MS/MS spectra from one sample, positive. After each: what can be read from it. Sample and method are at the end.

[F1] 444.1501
strong (>30%): 317.1024 [C17H17O6+] 345.0977 [C18H17O7+ (loss of CH9NO4)] 363.0682 363.1089 [C18H19O8+ (loss of CH7NO3)] 391.1023 [C19H19O9+ (loss of 2 H2O + NH3)] 409.1166 427.1284
medium (5-30%): 85.0288 [C4H5O2+] 97.0286 [C5H5O2+] 227.1069 [C15H15O2+] 229.0864 [C14H13O3+] 255.1017 [C16H15O3+] 257.1169 [C16H17O3+] 271.0959 [C16H15O4+] 273.1124 [C16H17O4+] 299.0915 [C17H15O5+] 301.1081 [C17H17O5+] 303.0876 [C16H15O6+] 327.0865 [C18H15O6+] 327.1233 335.1129 [C17H19O7+] 345.1339 373.0916 [C19H17O8+ (loss of H9NO3)] 373.1288 381.1203 391.1421 409.0732 444.1453 [precursor]
ID: C19H26NO11+; most likely C19H22O11 as [M+NH4]+. No structure assigned. RT 1.1 min.

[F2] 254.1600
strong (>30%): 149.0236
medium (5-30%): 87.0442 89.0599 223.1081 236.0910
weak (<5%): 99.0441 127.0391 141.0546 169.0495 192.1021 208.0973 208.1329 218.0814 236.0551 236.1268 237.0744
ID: Composition C10H24NO6+; not identified further. A better scan would help confirm this. RT 1.1 min.

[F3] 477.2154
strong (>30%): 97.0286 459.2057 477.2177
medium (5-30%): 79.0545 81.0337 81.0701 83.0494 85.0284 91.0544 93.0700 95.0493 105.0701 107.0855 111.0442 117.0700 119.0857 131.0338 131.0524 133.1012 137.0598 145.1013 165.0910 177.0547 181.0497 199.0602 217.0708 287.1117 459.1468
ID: Neutral losses: H2O to 459.2057. Low-mass fragments fit 145.1013 C11H13+, 137.0598 C8H9O2+, 133.1012 C10H13+, 131.0338 C5H7O4+, 119.0857 C9H11+, 117.0700 C9H9+, 111.0442 C6H7O2+, 107.0855 C8H11+, 105.0701 C8H9+, 97.0286 C5H5O2+, 95.0493 C6H7O+, 93.0700 C7H9+, 91.0544 C7H7+, 85.0284 C4H5O2+, 83.0494 C5H7O+, 81.0701 C6H9+, 81.0337 C5H5O+, 79.0545 C6H7+. Formula candidates: C22H37O9S+ 0.26. RT 1.1 min.

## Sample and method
Source given for the study: environmental samples
Mass spectrometer: Q Exactive
Study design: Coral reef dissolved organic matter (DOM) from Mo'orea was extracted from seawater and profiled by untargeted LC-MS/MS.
Setting: coral reef, Mo'orea
Material: seawater DOM (PPL extract)
Method: Q Exactive LC-MS/MS, PPL extract
Title: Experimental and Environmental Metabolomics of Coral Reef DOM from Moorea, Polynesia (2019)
